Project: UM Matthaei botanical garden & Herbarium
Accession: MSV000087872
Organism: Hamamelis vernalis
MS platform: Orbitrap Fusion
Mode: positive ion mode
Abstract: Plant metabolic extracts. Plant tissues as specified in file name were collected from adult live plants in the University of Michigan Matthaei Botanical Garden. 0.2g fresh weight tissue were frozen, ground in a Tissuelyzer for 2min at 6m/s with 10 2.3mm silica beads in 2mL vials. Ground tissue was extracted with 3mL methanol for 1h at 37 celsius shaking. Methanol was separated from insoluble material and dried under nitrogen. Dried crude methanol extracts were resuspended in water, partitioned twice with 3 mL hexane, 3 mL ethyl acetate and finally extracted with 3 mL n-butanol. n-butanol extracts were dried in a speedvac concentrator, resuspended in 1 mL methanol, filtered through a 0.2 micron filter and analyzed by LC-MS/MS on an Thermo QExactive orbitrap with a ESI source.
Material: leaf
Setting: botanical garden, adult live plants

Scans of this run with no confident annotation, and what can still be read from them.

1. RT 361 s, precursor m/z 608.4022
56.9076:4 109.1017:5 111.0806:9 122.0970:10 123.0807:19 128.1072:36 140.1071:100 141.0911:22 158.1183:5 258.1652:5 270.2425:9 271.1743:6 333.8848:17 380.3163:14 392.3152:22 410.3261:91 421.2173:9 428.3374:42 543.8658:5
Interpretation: Neutral losses: C6H12O6 to 428.3374. Small ions: 158.1183 C8H16NO2+, 128.1072 C7H14NO+, 123.0807 C8H11O+, 122.0970 C8H12N+, 111.0806 C7H11O+.

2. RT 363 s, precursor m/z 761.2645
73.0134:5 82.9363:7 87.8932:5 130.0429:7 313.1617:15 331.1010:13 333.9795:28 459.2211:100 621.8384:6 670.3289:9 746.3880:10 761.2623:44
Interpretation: Best ion formula, uncertain: C35H46NaO17+.
Assigned peaks: m/z 313.1617 C14H26NaO6+; m/z 331.1010 C12H20NaO9+; m/z 333.9795 C8H7NaO13+•; m/z 459.2211 C20H36NaO10+; m/z 761.2623 precursor

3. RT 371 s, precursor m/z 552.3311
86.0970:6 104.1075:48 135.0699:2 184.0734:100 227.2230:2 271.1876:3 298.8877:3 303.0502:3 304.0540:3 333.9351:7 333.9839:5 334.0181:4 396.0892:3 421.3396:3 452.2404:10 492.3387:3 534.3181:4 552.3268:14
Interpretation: A weak lead: LPC 18:2;O2, C26H50NO9P, [M+H]+.
Assigned peaks: m/z 86.0970 C5H12N+; m/z 104.1075 C5H14NO+; m/z 184.0734 C5H15NO4P+; m/z 452.2404 C20H39NO8P+; m/z 552.3268 precursor

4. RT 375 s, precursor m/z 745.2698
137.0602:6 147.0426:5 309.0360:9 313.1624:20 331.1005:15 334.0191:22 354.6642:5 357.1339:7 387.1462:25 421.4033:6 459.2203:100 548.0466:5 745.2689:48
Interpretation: Best ion formula, uncertain: C35H46NaO16+.
Assigned peaks: m/z 137.0602 C8H9O2+; m/z 147.0426 C7H8NaO2+; m/z 313.1624 C14H26NaO6+; m/z 331.1005 C12H20NaO9+; m/z 334.0191 C11H10O12+•; m/z 357.1339 C20H21O6+; m/z 387.1462 C21H23O7+; m/z 459.2203 C20H36NaO10+; m/z 745.2689 precursor

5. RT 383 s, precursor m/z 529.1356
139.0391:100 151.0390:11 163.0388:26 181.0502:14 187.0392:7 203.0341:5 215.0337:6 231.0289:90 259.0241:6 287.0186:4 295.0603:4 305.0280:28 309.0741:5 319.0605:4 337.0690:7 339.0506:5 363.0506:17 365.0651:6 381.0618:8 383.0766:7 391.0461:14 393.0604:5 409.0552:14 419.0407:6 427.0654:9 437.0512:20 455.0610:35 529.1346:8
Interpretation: Ion C26H25O12+, likely [M+H]+ of C26H24O12; structure open.
Assigned peaks: m/z 139.0391 C7H7O3+; m/z 151.0390 C8H7O3+; m/z 163.0388 C9H7O3+; m/z 181.0502 C9H9O4+; m/z 187.0392 C11H7O3+; m/z 203.0341 C11H7O4+; m/z 215.0337 C12H7O4+; m/z 231.0289 C12H7O5+; m/z 259.0241 C13H7O6+; m/z 295.0603 C17H11O5+; m/z 319.0605 C19H11O5+; m/z 339.0506 C18H11O7+; m/z 363.0506 C20H11O7+; m/z 365.0651 C20H13O7+; m/z 381.0618 C20H13O8+; m/z 383.0766 C20H15O8+; m/z 393.0604 C21H13O8+; m/z 409.0552 C21H13O9+; m/z 427.0654 C21H15O10+; m/z 455.0610 C22H15O11+ loss of C4H10O; m/z 529.1346 precursor

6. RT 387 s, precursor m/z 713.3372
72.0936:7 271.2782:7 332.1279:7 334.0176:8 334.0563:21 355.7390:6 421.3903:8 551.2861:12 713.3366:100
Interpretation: Best ion formula, uncertain: C33H54NaO15+. This ion alone may not settle the call.

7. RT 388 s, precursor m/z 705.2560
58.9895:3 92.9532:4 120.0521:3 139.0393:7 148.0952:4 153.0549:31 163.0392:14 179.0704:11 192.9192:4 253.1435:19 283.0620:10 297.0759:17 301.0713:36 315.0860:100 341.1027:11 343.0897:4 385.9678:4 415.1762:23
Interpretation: Best ion formula, uncertain: C38H41O13+.
Assigned peaks: m/z 139.0393 C7H7O3+; m/z 153.0549 C8H9O3+; m/z 163.0392 C9H7O3+; m/z 179.0704 C10H11O3+; m/z 253.1435 C14H21O4+; m/z 283.0620 C16H11O5+; m/z 297.0759 C17H13O5+; m/z 301.0713 C16H13O6+; m/z 315.0860 C17H15O6+; m/z 341.1027 C19H17O6+; m/z 415.1762 C23H27O7+

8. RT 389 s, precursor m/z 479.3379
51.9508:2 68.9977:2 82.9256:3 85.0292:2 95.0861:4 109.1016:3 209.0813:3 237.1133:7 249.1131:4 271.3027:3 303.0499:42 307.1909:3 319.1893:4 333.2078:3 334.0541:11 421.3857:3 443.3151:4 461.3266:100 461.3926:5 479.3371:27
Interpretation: Ion C28H47O6+, likely [M+H]+ of C28H46O6; structure open.
Assigned peaks: m/z 237.1133 C13H17O4+; m/z 249.1131 C14H17O4+; m/z 443.3151 C28H43O4+ loss of 2 H2O; m/z 461.3266 C28H45O5+ loss of H2O; m/z 479.3371 precursor

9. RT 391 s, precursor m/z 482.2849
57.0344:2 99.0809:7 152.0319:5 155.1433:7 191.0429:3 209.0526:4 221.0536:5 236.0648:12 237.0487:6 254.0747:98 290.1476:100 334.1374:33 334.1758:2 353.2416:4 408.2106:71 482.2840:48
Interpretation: Small ions: 155.1433 C10H19O+, 99.0809 C6H11O+.

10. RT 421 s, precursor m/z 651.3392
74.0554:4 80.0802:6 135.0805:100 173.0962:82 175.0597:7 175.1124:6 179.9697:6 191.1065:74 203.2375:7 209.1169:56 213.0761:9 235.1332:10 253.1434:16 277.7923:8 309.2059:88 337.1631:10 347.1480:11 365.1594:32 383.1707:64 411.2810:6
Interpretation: Ion C34H51O12+, likely [M+H]+ of C34H50O12; structure open. Class: Benzene and substituted derivatives.
Assigned peaks: m/z 135.0805 C9H11O+; m/z 173.0962 C12H13O+; m/z 175.0597 C7H11O5+; m/z 175.1124 C12H15O+; m/z 191.1065 C12H15O2+; m/z 209.1169 C12H17O3+; m/z 213.0761 C10H13O5+; m/z 235.1332 C14H19O3+; m/z 253.1434 C14H21O4+; m/z 309.2059 C18H29O4+; m/z 365.1594 C19H25O7+; m/z 383.1707 C19H27O8+

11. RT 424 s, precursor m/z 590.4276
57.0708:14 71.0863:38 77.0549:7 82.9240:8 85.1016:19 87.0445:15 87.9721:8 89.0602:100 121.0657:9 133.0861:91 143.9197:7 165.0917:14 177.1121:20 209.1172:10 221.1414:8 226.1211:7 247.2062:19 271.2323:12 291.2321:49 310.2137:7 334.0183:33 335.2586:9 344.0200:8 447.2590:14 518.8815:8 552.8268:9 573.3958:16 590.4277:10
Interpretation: Tentatively CCCCCCCCCc1ccc(OCCOCCOCCOCCOCCOCCOCCOCCO)cc1 or a related isomer (C31H56O9, [M+NH4]+).
Candidates for C31H56O9 [M+NH4]+, with the chance of each: CCCCCCCCCc1ccc(OCCOCCOCCOCCOCCOCCOCCOCCO)cc1 (0.42); CCCCCCC(C)(C)c1ccc(OCCOCCOCCOCCOCCOCCOCCOCCO)cc1 (0.07); CCC(C)CCC(CC)c1ccc(OCCOCCOCCOCCOCCOCCOCCOCCO)cc1 (0.03); none of these (0.48)
Assigned peaks: m/z 57.0708 C4H9+; m/z 71.0863 C5H11+; m/z 85.1016 C6H13+; m/z 87.0445 C4H7O2+; m/z 121.0657 C8H9O+; m/z 165.0917 C10H13O2+; m/z 209.1172 C12H17O3+; m/z 247.2062 C17H27O+; m/z 291.2321 C19H31O2+; m/z 447.2590 C22H39O9+; m/z 590.4277 precursor

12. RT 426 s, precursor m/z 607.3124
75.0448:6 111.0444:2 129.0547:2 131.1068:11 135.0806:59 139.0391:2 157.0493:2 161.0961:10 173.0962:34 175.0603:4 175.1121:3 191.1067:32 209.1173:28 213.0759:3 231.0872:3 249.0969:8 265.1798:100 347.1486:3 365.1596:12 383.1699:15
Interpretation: Ion C32H47O11+, likely [M+H]+ of C32H46O11; structure open.
Assigned peaks: m/z 75.0448 C3H7O2+; m/z 131.1068 C7H15O2+; m/z 135.0806 C9H11O+; m/z 161.0961 C11H13O+; m/z 173.0962 C12H13O+; m/z 175.0603 C7H11O5+; m/z 191.1067 C12H15O2+; m/z 209.1173 C12H17O3+; m/z 249.0969 C10H17O7+; m/z 265.1798 C16H25O3+; m/z 365.1596 C19H25O7+; m/z 383.1699 C19H27O8+

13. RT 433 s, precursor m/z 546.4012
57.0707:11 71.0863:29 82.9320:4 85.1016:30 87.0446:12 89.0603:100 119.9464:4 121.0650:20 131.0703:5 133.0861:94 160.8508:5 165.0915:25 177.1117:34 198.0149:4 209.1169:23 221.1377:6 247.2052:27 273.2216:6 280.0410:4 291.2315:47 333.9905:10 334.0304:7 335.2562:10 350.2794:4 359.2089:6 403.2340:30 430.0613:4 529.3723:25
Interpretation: Tentatively CCCCCCCCCc1ccc(OCCOCCOCCOCCOCCOCCOCCO)cc1 or a related isomer (C29H52O8, [M+NH4]+).
Candidates for C29H52O8 [M+NH4]+, with the chance of each: CCCCCCCCCc1ccc(OCCOCCOCCOCCOCCOCCOCCO)cc1 (0.21); CCCCCCC(C)(C)c1ccc(OCCOCCOCCOCCOCCOCCOCCO)cc1 (0.18); none of these (0.61)
Assigned peaks: m/z 57.0707 C4H9+; m/z 71.0863 C5H11+; m/z 85.1016 C6H13+; m/z 87.0446 C4H7O2+; m/z 121.0650 C8H9O+; m/z 131.0703 C6H11O3+; m/z 165.0915 C10H13O2+; m/z 273.2216 C19H29O+; m/z 291.2315 C19H31O2+; m/z 359.2089 C18H31O7+; m/z 403.2340 C20H35O8+

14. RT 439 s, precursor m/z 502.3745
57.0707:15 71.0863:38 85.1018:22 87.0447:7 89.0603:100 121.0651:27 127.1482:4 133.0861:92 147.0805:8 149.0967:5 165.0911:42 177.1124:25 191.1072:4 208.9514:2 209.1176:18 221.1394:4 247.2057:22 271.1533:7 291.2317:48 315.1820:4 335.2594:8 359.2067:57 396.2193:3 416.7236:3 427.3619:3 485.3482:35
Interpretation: Tentatively CCCCCCCCCc1ccc(OCCOCCOCCOCCOCCOCCO)cc1 or a related isomer (C27H48O7, [M+NH4]+).
Candidates for C27H48O7 [M+NH4]+, with the chance of each: CCCCCCC(C)(C)c1ccc(OCCOCCOCCOCCOCCOCCO)cc1 (0.21); CCCCCCCCCc1ccc(OCCOCCOCCOCCOCCOCCO)cc1 (0.14); none of these (0.65)
Assigned peaks: m/z 57.0707 C4H9+; m/z 71.0863 C5H11+; m/z 85.1018 C6H13+; m/z 87.0447 C4H7O2+; m/z 121.0651 C8H9O+; m/z 147.0805 C10H11O+; m/z 149.0967 C10H13O+; m/z 165.0911 C10H13O2+; m/z 209.1176 C12H17O3+; m/z 247.2057 C17H27O+; m/z 359.2067 C18H31O7+; m/z 485.3482 C27H49O7+ loss of NH3

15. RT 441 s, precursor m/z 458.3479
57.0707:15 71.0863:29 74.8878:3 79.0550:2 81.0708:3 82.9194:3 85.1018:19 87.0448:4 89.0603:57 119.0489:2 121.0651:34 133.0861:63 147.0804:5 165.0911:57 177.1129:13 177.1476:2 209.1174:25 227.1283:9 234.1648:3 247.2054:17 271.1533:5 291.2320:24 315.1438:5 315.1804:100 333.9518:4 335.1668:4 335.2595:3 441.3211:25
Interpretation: Tentatively CCCCCCCCCc1ccc(OCCOCCOCCOCCOCCO)cc1 or a related isomer (C25H44O6, [M+NH4]+).
Candidates for C25H44O6 [M+NH4]+, with the chance of each: CCCCCCC(C)(C)c1ccc(OCCOCCOCCOCCOCCO)cc1 (0.28); CCCCCCCCCc1ccc(OCCOCCOCCOCCOCCO)cc1 (0.14); none of these (0.58)
Assigned peaks: m/z 57.0707 C4H9+; m/z 71.0863 C5H11+; m/z 85.1018 C6H13+; m/z 121.0651 C8H9O+; m/z 147.0804 C10H11O+; m/z 165.0911 C10H13O2+; m/z 209.1174 C12H17O3+; m/z 227.1283 C12H19O4+; m/z 247.2054 C17H27O+; m/z 315.1804 C16H27O6+; m/z 441.3211 C25H45O6+ loss of NH3

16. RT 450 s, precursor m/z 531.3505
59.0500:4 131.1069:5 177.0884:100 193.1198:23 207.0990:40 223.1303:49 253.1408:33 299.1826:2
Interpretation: No annotation.

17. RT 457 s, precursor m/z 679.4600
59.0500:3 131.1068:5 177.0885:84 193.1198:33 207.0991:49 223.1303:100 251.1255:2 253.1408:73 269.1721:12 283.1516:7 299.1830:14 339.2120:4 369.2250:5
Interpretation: [M+Na]+ of C33H68O12; best candidate, uncertain: PPG (11), CC(O)COC(C)COC(C)COC(C)COC(C)COC(C)COC(C)COC(C)COC(C)COC(C)COC(C)CO. This ion alone may not settle the call.
Assigned peaks: m/z 131.1068 C7H15O2+; m/z 269.1721 C13H26NaO4+; m/z 299.1830 C14H28NaO5+

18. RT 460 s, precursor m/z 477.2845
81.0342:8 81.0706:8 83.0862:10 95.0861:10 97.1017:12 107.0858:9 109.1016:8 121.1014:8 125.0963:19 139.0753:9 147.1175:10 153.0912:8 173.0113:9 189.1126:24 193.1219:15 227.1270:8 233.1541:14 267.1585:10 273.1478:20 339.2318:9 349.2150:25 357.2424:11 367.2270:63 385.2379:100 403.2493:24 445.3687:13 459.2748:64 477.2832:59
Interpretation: Neutral losses: H2O to 459.2748. Small ions: 147.1175 C11H15+, 125.0963 C8H13O+, 121.1014 C9H13+, 109.1016 C8H13+, 107.0858 C8H11+, 97.1017 C7H13+, 95.0861 C7H11+, 83.0862 C6H11+, 81.0706 C6H9+, 81.0342 C5H5O+. Ranked ion formulas (unconfirmed): C25H42NaO7+ (92% of fragment height).

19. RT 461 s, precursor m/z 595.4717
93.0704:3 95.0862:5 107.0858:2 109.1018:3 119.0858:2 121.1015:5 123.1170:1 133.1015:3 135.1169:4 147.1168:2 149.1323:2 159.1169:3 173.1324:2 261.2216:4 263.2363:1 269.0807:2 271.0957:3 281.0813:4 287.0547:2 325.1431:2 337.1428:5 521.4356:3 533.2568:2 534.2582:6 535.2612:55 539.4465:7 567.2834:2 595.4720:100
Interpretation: Composition C39H63O4+; not identified further. A better scan would help confirm this.
